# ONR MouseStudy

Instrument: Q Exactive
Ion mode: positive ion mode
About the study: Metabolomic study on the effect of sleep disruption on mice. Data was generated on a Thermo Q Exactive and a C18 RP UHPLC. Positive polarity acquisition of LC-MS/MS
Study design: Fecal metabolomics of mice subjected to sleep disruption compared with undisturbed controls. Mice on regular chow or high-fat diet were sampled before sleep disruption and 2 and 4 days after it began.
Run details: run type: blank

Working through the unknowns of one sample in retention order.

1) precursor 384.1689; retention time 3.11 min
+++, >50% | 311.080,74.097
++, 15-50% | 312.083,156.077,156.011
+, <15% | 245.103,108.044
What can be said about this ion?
Fragments with one fitting formula: 156.077 C6H10N3O2+, 108.044 C6H6NO+, 74.097 C4H12N+.

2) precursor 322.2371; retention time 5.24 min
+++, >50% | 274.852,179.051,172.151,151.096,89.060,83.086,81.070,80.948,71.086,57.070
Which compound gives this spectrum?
Ion formula probably C19H32NO3+.

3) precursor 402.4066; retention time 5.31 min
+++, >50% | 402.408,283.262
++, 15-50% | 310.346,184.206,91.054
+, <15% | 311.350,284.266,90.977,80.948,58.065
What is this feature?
Fragments with one fitting formula: 91.054 C7H7+, 58.065 C3H8N+. Commonly read as 91.054 (benzyl or tropylium), though other structures fit.

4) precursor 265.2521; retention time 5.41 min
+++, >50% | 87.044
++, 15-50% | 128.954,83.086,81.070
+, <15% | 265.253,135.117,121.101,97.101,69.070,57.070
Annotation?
Ion formula probably C18H33O+.

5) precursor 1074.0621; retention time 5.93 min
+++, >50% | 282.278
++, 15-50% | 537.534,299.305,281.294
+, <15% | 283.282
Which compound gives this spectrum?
Ion formula probably C68H137N4O4+.
Ranked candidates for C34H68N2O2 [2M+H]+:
  N-[2-(hexadecanoylamino)ethyl]hexadecanamide, CCCCCCCCCCCCCCCC(=O)NCCNC(=O)CCCCCCCCCCCCCCC 0.30
  2-pentyl-N-[2-(2-pentylundecanoylamino)ethyl]undecanamide, CCCCCCCCCC(CCCCC)C(=O)NCCNC(=O)C(CCCCC)CCCCCCCCC 0.03
  CCCCCCCCCCCCCCCC(=O)NCC(C)CNC(=O)CCCCCCCCCCCCC (in silico) 0.03
  other 0.64
Peak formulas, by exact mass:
  281.294 = C18H37N2+
  299.305 = C18H39N2O+

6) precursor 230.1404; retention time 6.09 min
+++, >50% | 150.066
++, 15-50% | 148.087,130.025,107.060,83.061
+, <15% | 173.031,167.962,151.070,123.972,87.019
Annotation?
Ion formula probably C12H16N5+. This spectrum alone may not be enough to confirm it. Some main peaks are unassigned, so the spectrum may be mixed.

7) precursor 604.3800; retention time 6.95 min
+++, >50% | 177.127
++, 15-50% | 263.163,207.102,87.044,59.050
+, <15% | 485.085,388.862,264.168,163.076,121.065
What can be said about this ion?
Fragments with one fitting formula: 121.065 C8H9O+, 87.044 C4H7O2+, 59.050 C3H7O+.

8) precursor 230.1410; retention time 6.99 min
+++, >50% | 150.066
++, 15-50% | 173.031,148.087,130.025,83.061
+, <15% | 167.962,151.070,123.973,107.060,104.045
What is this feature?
Fragments with one fitting formula: 148.087 C8H10N3+, 107.060 C6H7N2+, 83.061 C4H7N2+.

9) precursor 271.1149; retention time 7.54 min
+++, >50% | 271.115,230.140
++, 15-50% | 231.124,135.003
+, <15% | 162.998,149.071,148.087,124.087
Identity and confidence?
Fragments with one fitting formula: 148.087 C8H10N3+, 124.087 C6H10N3+.
